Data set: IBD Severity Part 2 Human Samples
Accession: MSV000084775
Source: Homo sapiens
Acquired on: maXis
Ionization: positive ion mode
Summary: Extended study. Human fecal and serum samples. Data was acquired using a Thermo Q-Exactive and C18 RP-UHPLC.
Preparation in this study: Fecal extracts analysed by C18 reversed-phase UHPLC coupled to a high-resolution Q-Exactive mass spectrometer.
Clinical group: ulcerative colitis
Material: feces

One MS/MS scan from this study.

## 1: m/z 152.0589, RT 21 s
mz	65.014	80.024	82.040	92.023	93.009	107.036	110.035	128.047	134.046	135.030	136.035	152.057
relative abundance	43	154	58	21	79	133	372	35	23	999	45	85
label	C3HN2+ (loss of C2H5N3O)	C3H2N3+ (loss of C2H4N2O)	C3H4N3+ (loss of C2H2N2O)	-	C4HN2O+ (loss of CH5N3)	C4H3N4+ (loss of CH3NO)	C4H4N3O+ (loss of CH2N2)	-	-	C5H3N4O+ (loss of NH3)	-	precursor
Annotation: Ion formula C5H6N5O+; adduct and structure open. Likely class: Imidazopyrimidines. This scan alone may not settle the call.
